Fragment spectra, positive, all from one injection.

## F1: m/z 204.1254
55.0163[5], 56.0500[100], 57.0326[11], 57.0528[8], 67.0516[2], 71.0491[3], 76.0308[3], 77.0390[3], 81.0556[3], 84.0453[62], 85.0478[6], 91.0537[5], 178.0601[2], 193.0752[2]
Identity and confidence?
Fragments with one fitting formula: 84.0453 C4H6NO+, 56.0500 C3H6N+. Often a marker: 84.0453 (glutamate or glutamine fragment); isomers are possible. It comes off at 88 s.

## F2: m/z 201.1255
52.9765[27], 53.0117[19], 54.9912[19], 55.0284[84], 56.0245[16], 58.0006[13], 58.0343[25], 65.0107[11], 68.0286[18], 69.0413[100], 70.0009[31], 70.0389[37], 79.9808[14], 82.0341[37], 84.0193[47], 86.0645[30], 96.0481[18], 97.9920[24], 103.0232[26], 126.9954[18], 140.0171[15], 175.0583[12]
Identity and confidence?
Not annotated. It comes off at 97 s.

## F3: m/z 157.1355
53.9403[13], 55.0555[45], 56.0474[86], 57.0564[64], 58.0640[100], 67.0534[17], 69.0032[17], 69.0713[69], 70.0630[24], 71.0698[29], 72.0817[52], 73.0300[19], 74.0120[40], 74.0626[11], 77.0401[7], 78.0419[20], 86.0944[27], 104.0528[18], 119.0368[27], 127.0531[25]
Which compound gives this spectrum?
Fragments with one fitting formula: 72.0817 C4H10N+, 69.0713 C5H9+, 55.0555 C4H7+. It comes off at 99 s.

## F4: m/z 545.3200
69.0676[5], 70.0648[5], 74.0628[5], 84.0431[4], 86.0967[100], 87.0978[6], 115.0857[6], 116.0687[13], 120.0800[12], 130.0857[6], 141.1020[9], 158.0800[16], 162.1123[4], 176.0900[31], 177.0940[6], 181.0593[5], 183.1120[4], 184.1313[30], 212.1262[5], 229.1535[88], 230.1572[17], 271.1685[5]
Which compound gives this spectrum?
Fragments with one fitting formula: 115.0857 C5H11N2O+, 86.0967 C5H12N+, 70.0648 C4H8N+. Often a marker: 86.0967 (leucine or isoleucine immonium); isomers are possible. It comes off at 99 s.

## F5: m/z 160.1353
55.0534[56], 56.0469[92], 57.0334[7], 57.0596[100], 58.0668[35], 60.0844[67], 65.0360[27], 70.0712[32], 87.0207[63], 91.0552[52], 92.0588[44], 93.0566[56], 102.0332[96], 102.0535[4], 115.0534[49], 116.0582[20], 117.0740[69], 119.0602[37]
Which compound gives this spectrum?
Unassigned. It comes off at 100 s.

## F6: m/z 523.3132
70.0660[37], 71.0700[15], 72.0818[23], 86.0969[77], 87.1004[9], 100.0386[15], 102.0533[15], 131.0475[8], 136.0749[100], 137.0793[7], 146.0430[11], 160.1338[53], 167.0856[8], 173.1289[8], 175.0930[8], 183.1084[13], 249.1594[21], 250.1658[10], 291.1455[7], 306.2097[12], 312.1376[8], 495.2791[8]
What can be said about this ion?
Fragments with one fitting formula: 102.0533 C4H8NO2+, 86.0969 C5H12N+, 72.0818 C4H10N+, 70.0660 C4H8N+. Often a marker: 86.0969 (leucine or isoleucine immonium), 70.0660 (proline immonium); isomers are possible. It comes off at 104 s.

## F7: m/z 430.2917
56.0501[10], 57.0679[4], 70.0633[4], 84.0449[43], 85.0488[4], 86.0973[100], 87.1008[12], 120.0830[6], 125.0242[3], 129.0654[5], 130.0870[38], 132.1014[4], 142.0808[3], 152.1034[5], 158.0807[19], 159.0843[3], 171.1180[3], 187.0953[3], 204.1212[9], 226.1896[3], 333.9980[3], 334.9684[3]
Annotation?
Fragments with one fitting formula: 86.0973 C5H12N+, 84.0449 C4H6NO+, 56.0501 C3H6N+. Often a marker: 86.0973 (leucine or isoleucine immonium), 84.0449 (glutamate or glutamine fragment); isomers are possible. It comes off at 107 s.

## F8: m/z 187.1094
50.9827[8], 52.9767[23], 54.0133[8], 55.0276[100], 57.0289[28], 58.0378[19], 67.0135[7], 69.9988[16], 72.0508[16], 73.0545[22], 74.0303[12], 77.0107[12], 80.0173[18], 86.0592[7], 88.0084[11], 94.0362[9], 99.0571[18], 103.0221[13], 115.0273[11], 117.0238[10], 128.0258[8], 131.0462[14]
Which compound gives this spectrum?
Losses from the precursor: C4H8 to 131.0462. It comes off at 110 s.

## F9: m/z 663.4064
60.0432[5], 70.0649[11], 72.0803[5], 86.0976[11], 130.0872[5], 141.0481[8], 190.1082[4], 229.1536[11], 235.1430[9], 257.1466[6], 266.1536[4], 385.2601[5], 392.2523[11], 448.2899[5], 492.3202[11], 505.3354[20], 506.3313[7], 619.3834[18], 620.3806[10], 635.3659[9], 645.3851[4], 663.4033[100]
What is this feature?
Fragments with one fitting formula: 130.0872 C6H12NO2+, 86.0976 C5H12N+, 72.0803 C4H10N+, 70.0649 C4H8N+, 60.0432 C2H6NO+. Often a marker: 86.0976 (leucine or isoleucine immonium), 70.0649 (proline immonium); isomers are possible. It comes off at 113 s.

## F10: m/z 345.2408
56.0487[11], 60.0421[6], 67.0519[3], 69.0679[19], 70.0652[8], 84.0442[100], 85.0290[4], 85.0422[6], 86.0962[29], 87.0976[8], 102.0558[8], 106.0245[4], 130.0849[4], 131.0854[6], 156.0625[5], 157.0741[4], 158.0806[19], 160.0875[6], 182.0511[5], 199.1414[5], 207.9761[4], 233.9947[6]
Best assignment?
Fragments with one fitting formula: 131.0854 C10H11+, 102.0558 C4H8NO2+, 86.0962 C5H12N+, 70.0652 C4H8N+, 56.0487 C3H6N+. Often a marker: 86.0962 (leucine or isoleucine immonium); isomers are possible. It comes off at 115 s.

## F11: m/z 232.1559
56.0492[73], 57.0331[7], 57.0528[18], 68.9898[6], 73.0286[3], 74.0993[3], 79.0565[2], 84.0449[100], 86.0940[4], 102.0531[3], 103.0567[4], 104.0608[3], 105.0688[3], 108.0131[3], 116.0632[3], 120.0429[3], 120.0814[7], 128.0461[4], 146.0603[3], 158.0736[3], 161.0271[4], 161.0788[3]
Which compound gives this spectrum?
Fragments with one fitting formula: 84.0449 C4H6NO+, 57.0331 C3H5O+, 56.0492 C3H6N+. Often a marker: 84.0449 (glutamate or glutamine fragment); isomers are possible. It comes off at 115 s.

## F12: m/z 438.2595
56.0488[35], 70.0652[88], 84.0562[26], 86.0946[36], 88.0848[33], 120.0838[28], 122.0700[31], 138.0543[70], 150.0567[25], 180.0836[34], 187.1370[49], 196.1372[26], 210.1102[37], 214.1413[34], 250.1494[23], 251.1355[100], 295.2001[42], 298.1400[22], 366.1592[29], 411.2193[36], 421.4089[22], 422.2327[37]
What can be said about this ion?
Fragments with one fitting formula: 70.0652 C4H8N+, 56.0488 C3H6N+. Often a marker: 70.0652 (proline immonium); isomers are possible. It comes off at 116 s.

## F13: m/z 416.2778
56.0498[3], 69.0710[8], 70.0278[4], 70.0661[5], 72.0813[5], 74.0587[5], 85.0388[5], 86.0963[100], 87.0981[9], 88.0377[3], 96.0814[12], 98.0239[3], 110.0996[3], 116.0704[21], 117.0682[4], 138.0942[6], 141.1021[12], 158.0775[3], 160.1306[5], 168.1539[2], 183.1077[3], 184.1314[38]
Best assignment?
Fragments with one fitting formula: 116.0704 C5H10NO2+, 96.0814 C6H10N+, 86.0963 C5H12N+, 85.0388 C3H5N2O+, 74.0587 C3H8NO+, 72.0813 C4H10N+, 69.0710 C5H9+. Often a marker: 86.0963 (leucine or isoleucine immonium); isomers are possible. It comes off at 117 s.

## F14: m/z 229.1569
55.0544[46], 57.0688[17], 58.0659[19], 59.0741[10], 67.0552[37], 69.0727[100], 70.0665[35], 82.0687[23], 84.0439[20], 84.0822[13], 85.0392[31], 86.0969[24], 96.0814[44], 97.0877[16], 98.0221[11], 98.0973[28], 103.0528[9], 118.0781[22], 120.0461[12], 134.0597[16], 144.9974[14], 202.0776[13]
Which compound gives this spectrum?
Fragments with one fitting formula: 98.0973 C6H12N+, 96.0814 C6H10N+, 86.0969 C5H12N+, 84.0822 C5H10N+, 70.0665 C4H8N+, 67.0552 C5H7+, 58.0659 C3H8N+, 57.0688 C4H9+, 55.0544 C4H7+. Often a marker: 86.0969 (leucine or isoleucine immonium), 70.0665 (proline immonium); isomers are possible. It comes off at 117 s.

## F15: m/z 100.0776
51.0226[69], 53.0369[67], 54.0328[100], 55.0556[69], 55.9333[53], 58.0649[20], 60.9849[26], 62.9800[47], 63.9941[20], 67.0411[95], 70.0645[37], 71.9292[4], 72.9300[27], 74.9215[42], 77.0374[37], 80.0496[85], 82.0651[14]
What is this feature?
Losses from the precursor: CH3NO to 55.0556. Fragments with one fitting formula: 55.0556 C4H7+. It comes off at 120 s.

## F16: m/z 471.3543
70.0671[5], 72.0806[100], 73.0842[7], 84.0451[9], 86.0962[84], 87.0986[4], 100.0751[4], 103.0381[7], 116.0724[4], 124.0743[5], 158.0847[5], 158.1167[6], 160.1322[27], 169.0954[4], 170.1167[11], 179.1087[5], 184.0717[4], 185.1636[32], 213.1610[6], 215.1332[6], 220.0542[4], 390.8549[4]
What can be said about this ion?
Fragments with one fitting formula: 103.0381 C4H7O3+, 86.0962 C5H12N+, 84.0451 C4H6NO+, 72.0806 C4H10N+. It comes off at 121 s.

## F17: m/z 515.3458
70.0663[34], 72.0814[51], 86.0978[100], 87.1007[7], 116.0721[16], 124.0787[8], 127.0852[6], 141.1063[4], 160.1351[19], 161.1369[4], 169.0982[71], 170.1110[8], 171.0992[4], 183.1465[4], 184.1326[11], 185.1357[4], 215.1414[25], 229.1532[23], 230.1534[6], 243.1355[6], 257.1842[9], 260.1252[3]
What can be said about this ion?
Fragments with one fitting formula: 86.0978 C5H12N+, 72.0814 C4H10N+, 70.0663 C4H8N+. Often a marker: 86.0978 (leucine or isoleucine immonium), 70.0663 (proline immonium); isomers are possible. It comes off at 123 s.

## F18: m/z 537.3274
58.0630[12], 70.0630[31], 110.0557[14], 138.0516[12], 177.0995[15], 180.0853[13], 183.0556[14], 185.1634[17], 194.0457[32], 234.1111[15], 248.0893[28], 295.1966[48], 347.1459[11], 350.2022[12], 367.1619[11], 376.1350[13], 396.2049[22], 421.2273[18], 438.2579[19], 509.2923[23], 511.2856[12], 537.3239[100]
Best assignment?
No confident match or formula. It comes off at 124 s.

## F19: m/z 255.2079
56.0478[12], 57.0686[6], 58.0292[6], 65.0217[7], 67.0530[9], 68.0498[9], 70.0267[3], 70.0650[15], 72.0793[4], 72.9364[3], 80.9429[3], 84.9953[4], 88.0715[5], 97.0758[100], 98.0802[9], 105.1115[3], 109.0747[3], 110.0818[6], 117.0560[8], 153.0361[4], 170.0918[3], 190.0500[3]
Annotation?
Fragments with one fitting formula: 97.0758 C5H9N2+, 70.0650 C4H8N+, 68.0498 C4H6N+, 58.0292 C2H4NO+, 57.0686 C4H9+. Tentative formulas, best first: C14H27N2O2+ (score 0.12, explains 56%). It comes off at 127 s.

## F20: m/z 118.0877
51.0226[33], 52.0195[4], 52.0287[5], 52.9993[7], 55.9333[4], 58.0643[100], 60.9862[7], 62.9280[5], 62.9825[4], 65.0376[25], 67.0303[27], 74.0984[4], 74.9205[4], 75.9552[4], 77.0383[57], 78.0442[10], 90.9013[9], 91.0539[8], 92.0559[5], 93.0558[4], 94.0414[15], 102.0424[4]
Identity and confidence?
Unassigned. It comes off at 128 s.

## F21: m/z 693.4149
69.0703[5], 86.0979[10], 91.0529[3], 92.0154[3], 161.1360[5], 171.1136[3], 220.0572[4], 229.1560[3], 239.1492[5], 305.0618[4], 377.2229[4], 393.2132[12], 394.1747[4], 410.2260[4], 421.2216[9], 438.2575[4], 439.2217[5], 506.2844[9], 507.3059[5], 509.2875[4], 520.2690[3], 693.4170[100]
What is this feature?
Fragments with one fitting formula: 69.0703 C5H9+. It comes off at 129 s.

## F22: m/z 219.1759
55.0227[22], 55.0540[54] C4H7+, 67.0560[48], 77.0374[32] C6H5+, 79.0546[48] C6H7+, 91.0567[59], 92.0568[27], 93.0716[30], 102.0476[29], 103.0527[39] C8H7+, 105.0700[100] C8H9+, 117.0713[26], 119.0868[56] C9H11+, 121.1057[42], 130.0753[25], 131.0852[25] C10H11+ loss of C5H12O, 133.0655[23] C9H9O+ loss of C6H14, 133.1008[47] C10H13+ loss of C5H10O, 134.1090[26], 145.0644[28], 145.0974[43], 160.1236[20]
Annotation?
Composition C15H23O+; not identified further. A better scan would help confirm this. Confidence 0.93. It comes off at 130 s.
Structure candidates for C15H24O2 [M+H-H2O]+, most likely first: 3,5-Di-tert-butyl-4-hydroxybenzyl alcohol, CC(C)(C)c1cc(CO)cc(C(C)(C)C)c1O (0.30); something else (0.70)

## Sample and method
Species named by the depositors: Marine sponges, algae and tunicates
Study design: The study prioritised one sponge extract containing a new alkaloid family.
This injection: material: marine sponge n-BuOH extract; method: UPLC-QTOF MS/MS, Agilent 6545; extract: n-BuOH partition of EtOH extract
Dataset: Marine Specimens Lab
Accession: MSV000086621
